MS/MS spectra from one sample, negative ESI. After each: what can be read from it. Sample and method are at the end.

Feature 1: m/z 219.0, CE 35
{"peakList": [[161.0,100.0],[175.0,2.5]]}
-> Tentatively 2,4-Dichlorophenoxyacetic acid, O=C(O)COc1ccc(Cl)cc1Cl (C8H6Cl2O3, [M-H]-). Estimated probability 0.65. Eluted at 46.9 min.
Chance of each structure for C8H6Cl2O3 [M-H]-: 2,4-Dichlorophenoxyacetic acid, O=C(O)COc1ccc(Cl)cc1Cl, p=65%; not listed, p=35%

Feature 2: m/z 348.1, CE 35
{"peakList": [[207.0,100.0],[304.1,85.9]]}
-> Tentatively Ampicillin, CC1(C)SC2C(NC(=O)C(N)c3ccccc3)C(=O)N2C1C(=O)O or a related isomer (C16H19N3O4S, [M-H]-). A better scan would help confirm this. Estimated probability 0.56. Eluted at 46.9 min.
Chance of each structure for C16H19N3O4S [M-H]-: Ampicillin, CC1(C)SC2C(NC(=O)C(N)c3ccccc3)C(=O)N2C1C(=O)O, p=56%; CC1(C)SC2CN(NC(=O)Cc3ccccc3)C(=O)N2C1C(=O)O, p=6%; Penicillin T, CC1(C)SC2C(NC(=O)Cc3ccc(N)cc3)C(=O)N2C1C(=O)O, p=6%; cephradine, CC1=C(C(=O)O)N2C(=O)C(NC(=O)C(N)C3=CCC=CC3)C2SC1, p=4%; not listed, p=28%

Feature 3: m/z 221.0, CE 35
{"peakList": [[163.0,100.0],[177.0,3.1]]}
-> Best ion formula, uncertain: C8H5Cl2O3-. The selected precursor is its M+2 isotope peak. Eluted at 46.9 min.

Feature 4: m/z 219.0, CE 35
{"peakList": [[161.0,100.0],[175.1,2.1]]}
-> Best ion formula, uncertain: C8H5Cl2O3-. Eluted at 46.9 min.

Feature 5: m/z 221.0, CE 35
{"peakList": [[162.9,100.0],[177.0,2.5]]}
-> The ion is C8H5Cl2O3-. The selected precursor is its M+2 isotope peak. Eluted at 46.9 min.

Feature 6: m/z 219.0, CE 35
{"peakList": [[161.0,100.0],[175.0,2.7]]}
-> Best ion formula, uncertain: C8H5Cl2O3-. A better scan would help confirm this. Eluted at 46.9 min.

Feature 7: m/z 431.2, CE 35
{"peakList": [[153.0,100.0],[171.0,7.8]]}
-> Best ion formula, uncertain: C21H36O7P-. A better scan would help confirm this. Eluted at 46.9 min.

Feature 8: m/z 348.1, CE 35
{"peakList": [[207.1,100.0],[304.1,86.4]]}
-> Tentatively Ampicillin, CC1(C)SC2C(NC(=O)C(N)c3ccccc3)C(=O)N2C1C(=O)O or a related isomer (C16H19N3O4S, [M-H]-). A better scan would help confirm this. Estimated probability 0.56. Eluted at 46.9 min.
Chance of each structure for C16H19N3O4S [M-H]-: Ampicillin, CC1(C)SC2C(NC(=O)C(N)c3ccccc3)C(=O)N2C1C(=O)O, p=56%; CC1(C)SC2CN(NC(=O)Cc3ccccc3)C(=O)N2C1C(=O)O, p=6%; Penicillin T, CC1(C)SC2C(NC(=O)Cc3ccc(N)cc3)C(=O)N2C1C(=O)O, p=6%; cephradine, CC1=C(C(=O)O)N2C(=O)C(NC(=O)C(N)C3=CCC=CC3)C2SC1, p=4%; not listed, p=28%

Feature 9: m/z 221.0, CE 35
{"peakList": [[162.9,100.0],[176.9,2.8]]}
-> Best ion formula, uncertain: C8H5Cl2O3-. The selected precursor is its M+2 isotope peak. Eluted at 47.0 min.

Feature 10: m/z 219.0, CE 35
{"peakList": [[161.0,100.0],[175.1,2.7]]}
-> The ion is C8H5Cl2O3-. A better scan would help confirm this. Eluted at 47.0 min.

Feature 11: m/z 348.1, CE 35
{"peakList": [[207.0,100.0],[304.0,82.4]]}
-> Tentatively Ampicillin, CC1(C)SC2C(NC(=O)C(N)c3ccccc3)C(=O)N2C1C(=O)O or a related isomer (C16H19N3O4S, [M-H]-). A better scan would help confirm this. Estimated probability 0.56. Eluted at 47.0 min.
Chance of each structure for C16H19N3O4S [M-H]-: Ampicillin, CC1(C)SC2C(NC(=O)C(N)c3ccccc3)C(=O)N2C1C(=O)O, p=56%; CC1(C)SC2CN(NC(=O)Cc3ccccc3)C(=O)N2C1C(=O)O, p=6%; Penicillin T, CC1(C)SC2C(NC(=O)Cc3ccc(N)cc3)C(=O)N2C1C(=O)O, p=6%; cephradine, CC1=C(C(=O)O)N2C(=O)C(NC(=O)C(N)C3=CCC=CC3)C2SC1, p=4%; not listed, p=28%

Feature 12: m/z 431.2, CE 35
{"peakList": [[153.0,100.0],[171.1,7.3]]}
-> Tentatively the lipid LPA 18:3 (C21H37O7P, [M-H]-). A better scan would help confirm this. Estimated probability 0.66. Eluted at 47.0 min.

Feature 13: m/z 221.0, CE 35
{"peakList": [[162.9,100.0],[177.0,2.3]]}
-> Best ion formula, uncertain: C8H5Cl2O3-. The selected precursor is its M+2 isotope peak. Eluted at 47.0 min.

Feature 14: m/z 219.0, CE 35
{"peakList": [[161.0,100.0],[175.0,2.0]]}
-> The ion is C8H5Cl2O3-. A better scan would help confirm this. Eluted at 47.0 min.

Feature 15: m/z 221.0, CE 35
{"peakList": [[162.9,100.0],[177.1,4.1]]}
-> Best ion formula, uncertain: C8H5Cl2O3-. The selected precursor is its M+2 isotope peak. Eluted at 47.0 min.

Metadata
Listed for the study as a whole: Jatropha curcas, blank sample
Acquired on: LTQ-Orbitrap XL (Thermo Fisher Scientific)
Sample: organism: Jatropha curcas; dev stage: stage 4; tissue: fruit
Study: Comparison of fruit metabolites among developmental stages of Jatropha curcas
